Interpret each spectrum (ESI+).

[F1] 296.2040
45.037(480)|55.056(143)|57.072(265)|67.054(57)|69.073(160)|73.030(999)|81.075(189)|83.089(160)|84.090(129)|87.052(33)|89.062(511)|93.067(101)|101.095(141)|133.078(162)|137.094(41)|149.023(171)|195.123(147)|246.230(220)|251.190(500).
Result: Best ion formula, uncertain: C13H30NO6+. A better scan would help confirm this. Some main peaks are unassigned, so the spectrum may be mixed. Retention 9.4 min.

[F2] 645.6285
81.071(73)|83.086(43) [C6H11+]|95.087(81) [C7H11+]|97.103(95)|109.102(83) [C8H13+]|111.117(37)|114.090(57) [C6H12NO+]|121.104(70)|123.118(84) [C9H15+]|135.117(66) [C10H15+]|137.131(43)|142.122(42) [C8H16NO+]|147.115(37)|149.134(75)|161.131(48) [C12H17+]|163.150(51) [C12H19+]|219.210(40) [C16H27+]|249.222(41) [C17H29O+]|254.244(47)|263.236(46) [C18H31O+]|275.272(98) [C20H35+]|293.283(176) [C20H37O+]|301.288(250) [C22H37+]|310.312(999) [C20H40NO+]|319.300(710) [C22H39O+]|319.327(46)|336.327(813) [C22H42NO+]|381.389(81).
Result: [M+H]+ of C42H80N2O2; a weak lead is N-[6-[[(Z)-octadec-9-enoyl]amino]hexyl]octadec-9-enamide, CCCCCCCCC=CCCCCCCCC(=O)NCCCCCCNC(=O)CCCCCCCC=CCCCCCCCC or something close to it. A better scan would help confirm this. Retention 9.4 min.
Candidates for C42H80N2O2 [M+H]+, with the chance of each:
  N-[6-[[(Z)-octadec-9-enoyl]amino]hexyl]octadec-9-enamide, CCCCCCCCC=CCCCCCCCC(=O)NCCCCCCNC(=O)CCCCCCCC=CCCCCCCCC: 61%
  other: 39%

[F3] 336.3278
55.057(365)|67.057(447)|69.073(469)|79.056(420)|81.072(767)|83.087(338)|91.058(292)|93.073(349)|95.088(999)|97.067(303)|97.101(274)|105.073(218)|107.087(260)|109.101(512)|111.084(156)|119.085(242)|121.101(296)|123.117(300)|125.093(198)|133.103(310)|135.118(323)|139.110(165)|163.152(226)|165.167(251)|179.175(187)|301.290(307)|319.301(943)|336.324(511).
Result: Ion formula C22H42NO+; adduct and structure open. A better scan would help confirm this. Some main peaks are unassigned, so the spectrum may be mixed. Retention 9.4 min.

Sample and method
Source given for the study: unidentified soil organisms
MS platform: TripleTOF 5600
Method: positive mode, TripleTOF 5600
Material: soil
Study: Nitrogen deposition soil samples
Keywords: untargeted soil metabolomics
